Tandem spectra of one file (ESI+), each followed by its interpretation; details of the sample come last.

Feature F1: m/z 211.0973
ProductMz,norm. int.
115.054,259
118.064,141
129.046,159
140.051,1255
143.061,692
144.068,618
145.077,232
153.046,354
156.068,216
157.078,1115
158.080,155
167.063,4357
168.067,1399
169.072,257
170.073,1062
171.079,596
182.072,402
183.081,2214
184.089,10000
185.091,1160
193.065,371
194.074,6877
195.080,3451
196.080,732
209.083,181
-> Formula candidates: C11H16ClN2+ (76% of fragment height). It comes off at 179 s.

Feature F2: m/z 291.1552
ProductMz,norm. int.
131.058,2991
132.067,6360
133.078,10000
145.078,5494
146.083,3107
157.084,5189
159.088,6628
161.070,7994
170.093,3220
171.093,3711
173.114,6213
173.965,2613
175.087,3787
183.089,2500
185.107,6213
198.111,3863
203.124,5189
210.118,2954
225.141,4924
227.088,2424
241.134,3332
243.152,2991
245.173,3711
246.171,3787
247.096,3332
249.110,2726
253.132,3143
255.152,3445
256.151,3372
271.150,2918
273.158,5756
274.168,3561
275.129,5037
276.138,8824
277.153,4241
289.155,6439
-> Neutral losses: HF to 271.150, C3H6 to 249.110, CH4S to 243.152. It comes off at 180 s.

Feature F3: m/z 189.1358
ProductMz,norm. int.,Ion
47.932,144,
91.096,132,
103.005,123,
107.053,254,
117.046,130,
119.061,837,C7H7N2+ (C5H10 lost)
131.061,1659,
132.067,1633,
132.957,209,
132.985,168,
133.076,2764,C8H9N2+ (C4H8 lost)
134.084,157,
144.103,144,
144.993,146,
145.078,10000,
146.084,5972,
147.086,294,
155.059,128,
157.078,197,
158.084,334,
159.093,476,C10H11N2+ (C2H6 lost)
169.075,276,
171.094,305,
173.099,180,
173.947,144,
185.104,263,
187.123,213,
-> Tentative composition C12H17N2+. A better scan would help confirm this. It comes off at 184 s.

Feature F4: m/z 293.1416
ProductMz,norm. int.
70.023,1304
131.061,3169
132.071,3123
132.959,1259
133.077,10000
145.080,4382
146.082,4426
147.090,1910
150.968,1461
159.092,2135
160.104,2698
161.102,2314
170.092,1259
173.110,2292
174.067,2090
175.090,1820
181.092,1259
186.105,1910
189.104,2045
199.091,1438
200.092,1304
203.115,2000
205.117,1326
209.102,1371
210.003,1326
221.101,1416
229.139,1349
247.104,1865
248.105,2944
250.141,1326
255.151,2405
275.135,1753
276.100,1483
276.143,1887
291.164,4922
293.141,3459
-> Neutral losses: H2O to 275.135, C5H8O4 to 161.102. It comes off at 184 s.

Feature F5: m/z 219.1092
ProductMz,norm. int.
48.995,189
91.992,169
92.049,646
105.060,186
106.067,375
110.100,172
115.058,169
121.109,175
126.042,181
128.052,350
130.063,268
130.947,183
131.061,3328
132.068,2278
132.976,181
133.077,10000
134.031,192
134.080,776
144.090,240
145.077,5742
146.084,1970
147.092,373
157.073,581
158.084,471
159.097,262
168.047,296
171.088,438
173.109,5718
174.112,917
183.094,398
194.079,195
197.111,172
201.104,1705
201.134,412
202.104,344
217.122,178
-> Formula candidates: C12H15N2O2+ (73% of fragment height). It comes off at 185 s.

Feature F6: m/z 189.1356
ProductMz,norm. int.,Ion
75.008,437,
93.067,474,
98.907,526,
105.068,392,
117.989,422,
118.052,459,
119.058,852,
131.061,2393,
132.069,7417,
132.996,392,
133.077,5518,C8H9N2+ (C4H8 lost)
133.112,430,
134.080,518,
140.055,385,
143.064,704,
145.044,496,
145.077,10000,
146.083,5649,
151.919,378,
157.076,526,
158.087,926,
159.090,1755,C10H11N2+ (C2H6 lost)
160.090,452,
161.070,630,
170.082,482,
171.092,667,
172.102,711,
175.092,496,
181.081,378,
187.120,704,
-> Likely formula C12H16N2 ([M+H]+, ion C12H17N2+). A better scan would help confirm this. It comes off at 185 s.

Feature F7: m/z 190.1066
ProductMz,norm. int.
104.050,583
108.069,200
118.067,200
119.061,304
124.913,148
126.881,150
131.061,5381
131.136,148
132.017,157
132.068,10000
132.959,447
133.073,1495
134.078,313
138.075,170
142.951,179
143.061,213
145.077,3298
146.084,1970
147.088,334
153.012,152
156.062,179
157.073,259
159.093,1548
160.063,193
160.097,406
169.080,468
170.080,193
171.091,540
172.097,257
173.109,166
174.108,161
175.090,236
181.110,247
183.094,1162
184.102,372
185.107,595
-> Not annotated. It comes off at 191 s.

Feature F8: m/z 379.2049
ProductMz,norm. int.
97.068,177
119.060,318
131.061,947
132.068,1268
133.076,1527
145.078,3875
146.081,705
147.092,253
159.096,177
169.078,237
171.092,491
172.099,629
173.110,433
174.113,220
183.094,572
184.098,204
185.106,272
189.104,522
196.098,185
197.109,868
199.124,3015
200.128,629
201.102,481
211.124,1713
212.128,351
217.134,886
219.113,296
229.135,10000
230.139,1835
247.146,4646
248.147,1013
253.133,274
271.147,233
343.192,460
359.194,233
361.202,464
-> Formula candidates: C16H31N2O8+ (92% of fragment height). It comes off at 192 s.

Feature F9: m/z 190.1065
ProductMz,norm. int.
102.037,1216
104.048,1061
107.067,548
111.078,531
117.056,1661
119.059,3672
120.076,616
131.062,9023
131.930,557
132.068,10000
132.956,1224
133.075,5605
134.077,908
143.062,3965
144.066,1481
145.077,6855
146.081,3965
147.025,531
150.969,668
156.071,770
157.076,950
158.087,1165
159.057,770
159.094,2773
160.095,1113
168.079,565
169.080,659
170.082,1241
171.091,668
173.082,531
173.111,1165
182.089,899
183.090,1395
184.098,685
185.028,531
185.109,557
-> No confident match or formula. It comes off at 193 s.

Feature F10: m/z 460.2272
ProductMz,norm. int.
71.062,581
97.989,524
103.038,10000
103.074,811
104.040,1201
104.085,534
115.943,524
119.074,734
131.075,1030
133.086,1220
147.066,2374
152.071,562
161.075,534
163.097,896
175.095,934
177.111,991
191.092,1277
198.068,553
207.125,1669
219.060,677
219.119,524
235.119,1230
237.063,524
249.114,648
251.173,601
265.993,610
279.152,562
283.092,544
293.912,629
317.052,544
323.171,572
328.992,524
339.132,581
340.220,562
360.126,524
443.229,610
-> Formula candidates: C18H39NO10P+ (88% of fragment height). Fragments with one fitting formula: 103.038 C4H7O3+, 71.062 C3H7N2+. It comes off at 195 s.

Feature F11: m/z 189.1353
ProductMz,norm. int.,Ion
64.025,436,
78.095,452,
93.079,380,
98.990,412,
99.044,396,
103.057,388,
115.056,372,
119.059,1680,C7H7N2+ (C5H10 lost)
128.061,396,
129.045,412,
131.060,2607,
132.069,10000,
133.074,1284,
138.057,380,
143.055,396,
143.083,737,
144.071,483,
145.077,5207,
146.084,1720,
147.059,428,
147.090,816,
148.820,428,
153.079,452,
157.076,610,
157.097,467,
158.084,650,
159.091,2568,C10H11N2+ (C2H6 lost)
160.095,436,
169.073,460,
170.068,380,
171.088,801,
172.104,444,
173.072,531,
173.115,380,
185.110,420,
187.132,523,
-> Likely formula C12H16N2 ([M+H]+, ion C12H17N2+). A better scan would help confirm this. It comes off at 197 s.
Structure candidates for C12H16N2 [M+H]+, most likely first: 2-pentyl-1H-benzimidazole, CCCCCc1nc2ccccc2[nH]1 0.27 | 2-(3-methylbutyl)-1H-benzimidazole, CC(C)CCc1nc2ccccc2[nH]1 0.05 | not listed 0.68

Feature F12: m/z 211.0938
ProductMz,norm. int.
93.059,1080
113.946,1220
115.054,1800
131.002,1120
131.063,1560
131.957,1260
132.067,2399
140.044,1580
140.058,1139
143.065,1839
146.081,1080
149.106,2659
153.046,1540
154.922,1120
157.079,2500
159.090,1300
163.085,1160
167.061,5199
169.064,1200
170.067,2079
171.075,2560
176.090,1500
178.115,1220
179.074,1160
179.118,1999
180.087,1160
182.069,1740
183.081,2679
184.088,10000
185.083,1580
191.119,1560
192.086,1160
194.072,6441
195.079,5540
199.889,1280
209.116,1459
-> Fragments with one fitting formula: 146.081 C6H12NO3+, 140.044 C5H6N3O2+. It comes off at 199 s.

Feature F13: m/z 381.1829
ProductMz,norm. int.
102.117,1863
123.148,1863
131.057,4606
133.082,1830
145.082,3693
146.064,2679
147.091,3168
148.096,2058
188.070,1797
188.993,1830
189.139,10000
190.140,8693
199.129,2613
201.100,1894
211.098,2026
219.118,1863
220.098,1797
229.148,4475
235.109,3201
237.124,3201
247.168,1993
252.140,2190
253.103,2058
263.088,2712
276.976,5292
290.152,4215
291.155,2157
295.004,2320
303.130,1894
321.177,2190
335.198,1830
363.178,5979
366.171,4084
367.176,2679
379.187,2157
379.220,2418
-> Neutral losses: C5H7NO3 to 252.140. Fragments with one fitting formula: 148.096 C6H14NO3+. It comes off at 199 s.

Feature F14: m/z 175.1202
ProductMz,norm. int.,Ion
92.051,133,
98.975,117,
104.047,123,
118.054,130,
119.060,955,C7H7N2+ (C4H8 lost)
131.061,3425,
132.069,10000,
133.073,981,
143.068,146,
145.077,1647,
146.084,751,
147.090,125,
156.074,129,
159.092,242,
160.101,201,
169.074,102,
-> Tentatively 2-Butyl-1H-benzimidazole, CCCCc1nc2ccccc2[nH]1 (C11H14N2, [M+H]+). A better scan would help confirm this. It comes off at 201 s.
Structure candidates for C11H14N2 [M+H]+, most likely first: 2-Butyl-1H-benzimidazole, CCCCc1nc2ccccc2[nH]1 0.70 | not listed 0.30

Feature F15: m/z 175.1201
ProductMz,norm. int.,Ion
92.048,147,
98.975,101,
104.055,104,
105.054,127,
118.055,140,
119.059,1050,C7H7N2+ (C4H8 lost)
120.066,108,
131.061,2937,
131.896,105,
132.069,10000,
133.072,1367,
144.068,142,
145.077,1826,
146.083,353,
155.060,117,
159.091,295,
-> [M+H]+ of C11H14N2, probably 2-Butyl-1H-benzimidazole, CCCCc1nc2ccccc2[nH]1. A better scan would help confirm this. It comes off at 203 s.
Structure candidates for C11H14N2 [M+H]+, most likely first: 2-Butyl-1H-benzimidazole, CCCCc1nc2ccccc2[nH]1 0.71 | not listed 0.29

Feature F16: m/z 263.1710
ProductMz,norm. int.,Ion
119.061,2250,C7H7N2+
121.117,1017,
131.061,6318,
132.069,5186,
133.077,10000,C8H9N2+
134.081,1566,
134.105,1050,
137.019,1317,
145.076,3999,
159.092,1967,C10H11N2+
161.071,1566,C9H9N2O+
169.083,1083,
171.096,2534,
172.074,1033,
172.099,1516,
173.070,1700,
176.052,1133,
183.089,2084,
184.102,1317,
185.106,3716,C12H13N2+ (C3H10O2 lost)
186.109,1067,
199.083,1566,
199.127,1067,
201.142,1350,
213.102,1500,
227.120,1851,
227.157,4482,
228.160,1851,
243.152,1033,
243.187,1400,
245.129,1367,
245.166,8965,C15H21N2O+ (H2O lost)
246.172,1150,
247.092,2184,
261.121,1067,
263.172,5752,
-> Tentative composition C15H23N2O2+. It comes off at 208 s.

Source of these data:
Acquired on: impact
Study design: Marine sea surface water and sea spray aerosol samples were collected over a period of weeks in a mesocosm-type study (CAICE). Surface water was extracted on C18 or carbon (CARB) solid-phase filters and compared with aerosol samples by LC-MS.
Extract: aerosol headspace collection
Method: injection 5 uL
Material: sea spray aerosol
Project: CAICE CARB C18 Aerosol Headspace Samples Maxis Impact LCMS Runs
Tags: CAICE
